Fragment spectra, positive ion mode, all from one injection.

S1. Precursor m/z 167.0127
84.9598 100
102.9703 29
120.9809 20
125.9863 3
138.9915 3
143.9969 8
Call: Likely inorganic or metal-containing ion. Eluted at 8.1 min.

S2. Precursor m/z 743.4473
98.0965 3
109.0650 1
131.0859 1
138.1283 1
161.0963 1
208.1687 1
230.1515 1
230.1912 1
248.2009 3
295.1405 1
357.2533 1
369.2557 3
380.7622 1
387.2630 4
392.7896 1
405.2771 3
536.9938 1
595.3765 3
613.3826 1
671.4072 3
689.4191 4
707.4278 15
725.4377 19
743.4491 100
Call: Low-mass fragments fit 98.0965 C6H12N+. Formula: undetermined. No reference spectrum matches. Eluted at 8.1 min.

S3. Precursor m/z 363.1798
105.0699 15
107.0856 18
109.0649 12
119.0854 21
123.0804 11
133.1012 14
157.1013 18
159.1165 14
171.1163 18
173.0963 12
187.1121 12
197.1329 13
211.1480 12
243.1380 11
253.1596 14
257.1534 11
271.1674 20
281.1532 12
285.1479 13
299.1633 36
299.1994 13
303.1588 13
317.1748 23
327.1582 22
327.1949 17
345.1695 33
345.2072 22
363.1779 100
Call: Low-mass fragments fit 133.1012 C10H13+, 123.0804 C8H11O+, 119.0854 C9H11+, 109.0649 C7H9O+, 107.0856 C8H11+, 105.0699 C8H9+. Formula: undetermined. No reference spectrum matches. Eluted at 8.1 min.

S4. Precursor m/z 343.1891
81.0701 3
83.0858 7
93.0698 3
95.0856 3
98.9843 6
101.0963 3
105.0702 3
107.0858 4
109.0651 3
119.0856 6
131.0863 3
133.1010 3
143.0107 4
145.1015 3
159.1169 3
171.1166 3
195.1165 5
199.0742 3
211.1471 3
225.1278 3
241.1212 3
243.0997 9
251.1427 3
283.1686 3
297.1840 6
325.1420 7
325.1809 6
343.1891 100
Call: Low-mass fragments fit 171.1166 C13H15+, 159.1169 C12H15+, 133.1010 C10H13+, 119.0856 C9H11+, 109.0651 C7H9O+, 107.0858 C8H11+, 105.0702 C8H9+, 101.0963 C6H13O+, 95.0856 C7H11+, 93.0698 C7H9+, 83.0858 C6H11+, 81.0701 C6H9+. Formula: undetermined. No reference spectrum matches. Eluted at 8.2 min.

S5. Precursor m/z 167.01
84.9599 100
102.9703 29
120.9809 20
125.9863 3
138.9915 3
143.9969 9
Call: Probably not a sample metabolite as such: calcium adduct ion, CaC3H8N2O2Na+. Eluted at 8.2 min.

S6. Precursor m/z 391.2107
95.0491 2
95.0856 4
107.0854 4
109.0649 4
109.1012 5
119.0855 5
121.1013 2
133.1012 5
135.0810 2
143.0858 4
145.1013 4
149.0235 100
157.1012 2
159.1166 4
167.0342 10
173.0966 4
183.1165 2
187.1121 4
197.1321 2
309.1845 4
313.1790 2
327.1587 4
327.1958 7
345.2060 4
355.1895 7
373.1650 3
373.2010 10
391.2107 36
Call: Low-mass fragments fit 119.0855 C9H11+, 109.1012 C8H13+. Formula: undetermined. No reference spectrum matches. Eluted at 8.2 min.

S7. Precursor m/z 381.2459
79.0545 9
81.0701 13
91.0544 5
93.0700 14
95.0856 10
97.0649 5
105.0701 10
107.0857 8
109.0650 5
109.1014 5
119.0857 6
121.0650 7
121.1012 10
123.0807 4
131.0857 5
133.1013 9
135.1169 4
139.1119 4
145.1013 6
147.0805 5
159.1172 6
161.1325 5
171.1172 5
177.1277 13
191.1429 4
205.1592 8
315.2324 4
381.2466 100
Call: Low-mass fragments fit 171.1172 C13H15+, 161.1325 C12H17+, 159.1172 C12H15+, 139.1119 C9H15O+, 135.1169 C10H15+, 133.1013 C10H13+, 131.0857 C10H11+, 123.0807 C8H11O+, 121.1012 C9H13+, 121.0650 C8H9O+, 119.0857 C9H11+, 109.1014 C8H13+, 109.0650 C7H9O+, 107.0857 C8H11+, 105.0701 C8H9+, 97.0649 C6H9O+, 95.0856 C7H11+, 93.0700 C7H9+, 91.0544 C7H7+, 81.0701 C6H9+, 79.0545 C6H7+. Formula: undetermined. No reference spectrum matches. Eluted at 8.2 min.

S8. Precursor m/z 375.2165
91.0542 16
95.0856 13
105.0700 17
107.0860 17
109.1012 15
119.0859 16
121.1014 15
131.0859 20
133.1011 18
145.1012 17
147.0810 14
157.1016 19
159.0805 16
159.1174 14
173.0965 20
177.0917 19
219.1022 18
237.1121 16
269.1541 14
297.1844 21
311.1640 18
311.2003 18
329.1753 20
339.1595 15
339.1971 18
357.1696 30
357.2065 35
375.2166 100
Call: Low-mass fragments fit 159.1174 C12H15+, 133.1011 C10H13+, 131.0859 C10H11+, 121.1014 C9H13+, 119.0859 C9H11+, 109.1012 C8H13+, 107.0860 C8H11+, 105.0700 C8H9+, 95.0856 C7H11+, 91.0542 C7H7+. Formula: undetermined. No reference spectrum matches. Eluted at 8.2 min.

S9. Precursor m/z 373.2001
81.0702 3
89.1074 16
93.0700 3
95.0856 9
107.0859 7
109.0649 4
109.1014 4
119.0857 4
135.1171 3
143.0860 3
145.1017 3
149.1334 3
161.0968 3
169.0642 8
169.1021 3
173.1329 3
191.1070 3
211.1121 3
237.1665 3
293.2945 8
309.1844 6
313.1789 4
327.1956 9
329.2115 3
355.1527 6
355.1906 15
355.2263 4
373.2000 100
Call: Low-mass fragments fit 173.1329 C13H17+, 143.0860 C11H11+, 135.1171 C10H15+, 119.0857 C9H11+, 109.1014 C8H13+, 109.0649 C7H9O+, 107.0859 C8H11+, 95.0856 C7H11+, 93.0700 C7H9+, 89.1074 C4H13N2+, 81.0702 C6H9+. Formula: undetermined. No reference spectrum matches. Eluted at 8.3 min.

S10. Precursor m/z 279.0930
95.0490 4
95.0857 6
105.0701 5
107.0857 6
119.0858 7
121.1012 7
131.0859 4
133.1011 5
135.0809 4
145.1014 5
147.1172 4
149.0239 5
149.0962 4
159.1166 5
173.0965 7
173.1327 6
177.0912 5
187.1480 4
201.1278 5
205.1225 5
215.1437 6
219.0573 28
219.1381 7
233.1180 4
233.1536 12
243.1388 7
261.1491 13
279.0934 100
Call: Formula: undetermined. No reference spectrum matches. Eluted at 8.4 min.

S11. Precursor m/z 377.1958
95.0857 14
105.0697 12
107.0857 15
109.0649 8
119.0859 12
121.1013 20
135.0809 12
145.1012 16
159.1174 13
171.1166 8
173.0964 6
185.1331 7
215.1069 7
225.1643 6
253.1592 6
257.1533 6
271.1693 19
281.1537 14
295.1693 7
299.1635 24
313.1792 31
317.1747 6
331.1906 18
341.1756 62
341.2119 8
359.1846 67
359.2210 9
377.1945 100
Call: Low-mass fragments fit 171.1166 C13H15+, 159.1174 C12H15+, 135.0809 C9H11O+, 121.1013 C9H13+, 119.0859 C9H11+, 109.0649 C7H9O+, 107.0857 C8H11+, 105.0697 C8H9+, 95.0857 C7H11+. Formula: undetermined. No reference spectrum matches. Eluted at 8.4 min.

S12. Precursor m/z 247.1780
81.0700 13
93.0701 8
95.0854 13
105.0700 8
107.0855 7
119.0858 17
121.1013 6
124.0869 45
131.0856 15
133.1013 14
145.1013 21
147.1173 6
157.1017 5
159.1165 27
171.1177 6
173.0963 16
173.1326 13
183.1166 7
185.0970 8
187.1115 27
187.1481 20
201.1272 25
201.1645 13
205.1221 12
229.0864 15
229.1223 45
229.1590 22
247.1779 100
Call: Low-mass fragments fit 121.1013 C9H13+, 107.0855 C8H11+, 95.0854 C7H11+, 93.0701 C7H9+, 81.0700 C6H9+. Formula: undetermined. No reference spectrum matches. Eluted at 8.4 min.

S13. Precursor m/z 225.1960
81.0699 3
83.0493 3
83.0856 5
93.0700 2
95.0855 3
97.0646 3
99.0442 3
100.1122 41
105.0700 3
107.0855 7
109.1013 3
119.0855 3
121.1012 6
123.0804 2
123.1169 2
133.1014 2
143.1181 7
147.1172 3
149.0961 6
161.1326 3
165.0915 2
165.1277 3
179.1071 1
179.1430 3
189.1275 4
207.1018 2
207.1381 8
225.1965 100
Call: Low-mass fragments fit 165.1277 C11H17O+, 143.1181 C7H15N2O+, 123.1169 C9H15+, 123.0804 C8H11O+, 121.1012 C9H13+, 109.1013 C8H13+, 107.0855 C8H11+, 100.1122 C6H14N+, 97.0646 C6H9O+, 95.0855 C7H11+, 93.0700 C7H9+, 83.0856 C6H11+, 83.0493 C5H7O+, 81.0699 C6H9+. Formula: undetermined. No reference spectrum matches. Eluted at 8.5 min.

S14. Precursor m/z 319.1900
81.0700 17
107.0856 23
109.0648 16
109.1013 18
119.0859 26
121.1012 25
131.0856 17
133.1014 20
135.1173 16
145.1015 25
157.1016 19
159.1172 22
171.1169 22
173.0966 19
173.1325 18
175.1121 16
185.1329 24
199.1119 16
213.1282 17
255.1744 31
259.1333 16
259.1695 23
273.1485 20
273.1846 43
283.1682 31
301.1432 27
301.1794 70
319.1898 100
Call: Low-mass fragments fit 173.1325 C13H17+, 171.1169 C13H15+, 159.1172 C12H15+, 135.1173 C10H15+, 133.1014 C10H13+, 131.0856 C10H11+, 121.1012 C9H13+, 119.0859 C9H11+, 109.1013 C8H13+, 109.0648 C7H9O+, 107.0856 C8H11+, 81.0700 C6H9+. Formula: undetermined. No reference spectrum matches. Eluted at 8.6 min.

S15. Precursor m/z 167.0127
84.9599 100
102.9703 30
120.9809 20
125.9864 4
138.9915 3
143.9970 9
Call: Likely inorganic or metal-containing ion. Eluted at 8.6 min.

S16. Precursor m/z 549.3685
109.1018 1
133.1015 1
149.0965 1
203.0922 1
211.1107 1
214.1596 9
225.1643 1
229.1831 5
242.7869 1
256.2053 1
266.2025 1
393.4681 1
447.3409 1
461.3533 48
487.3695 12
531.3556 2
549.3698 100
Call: Formula: undetermined. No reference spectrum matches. Eluted at 8.6 min.

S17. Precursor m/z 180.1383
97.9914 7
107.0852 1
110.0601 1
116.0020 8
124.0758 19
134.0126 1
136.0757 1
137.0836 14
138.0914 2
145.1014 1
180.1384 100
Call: Low-mass fragments fit 138.0914 C8H12NO+, 124.0758 C7H10NO+, 110.0601 C6H8NO+. Formula: undetermined. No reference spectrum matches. Eluted at 8.6 min.

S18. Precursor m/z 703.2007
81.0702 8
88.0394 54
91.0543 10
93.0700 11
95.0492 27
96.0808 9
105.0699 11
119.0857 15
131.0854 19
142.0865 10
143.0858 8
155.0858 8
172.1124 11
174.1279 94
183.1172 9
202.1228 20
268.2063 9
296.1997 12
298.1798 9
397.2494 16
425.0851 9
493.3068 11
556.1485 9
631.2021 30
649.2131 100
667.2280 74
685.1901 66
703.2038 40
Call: Low-mass fragments fit 174.1279 C12H16N+, 172.1124 C12H14N+, 155.0858 C12H11+, 143.0858 C11H11+, 142.0865 C7H12NO2+, 131.0854 C10H11+, 119.0857 C9H11+, 105.0699 C8H9+, 96.0808 C6H10N+, 95.0492 C6H7O+, 93.0700 C7H9+, 91.0543 C7H7+, 88.0394 C3H6NO2+, 81.0702 C6H9+. Formula: undetermined. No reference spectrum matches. Eluted at 8.6 min.

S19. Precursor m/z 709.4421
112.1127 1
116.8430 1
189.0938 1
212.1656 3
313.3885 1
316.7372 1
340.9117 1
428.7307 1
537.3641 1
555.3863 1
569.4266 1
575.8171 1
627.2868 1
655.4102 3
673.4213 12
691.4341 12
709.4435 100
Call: Low-mass fragments fit 112.1127 C7H14N+. Formula: undetermined. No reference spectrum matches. Eluted at 8.7 min.

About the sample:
Source given for the study: environmental samples
Acquired on: Q Exactive
Preparation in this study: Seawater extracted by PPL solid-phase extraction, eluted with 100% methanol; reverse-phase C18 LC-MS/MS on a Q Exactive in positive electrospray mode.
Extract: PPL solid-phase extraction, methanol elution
Material: seawater dissolved organic matter
Latitude and longitude as deposited: 34.85 N, 121.48 W
Method: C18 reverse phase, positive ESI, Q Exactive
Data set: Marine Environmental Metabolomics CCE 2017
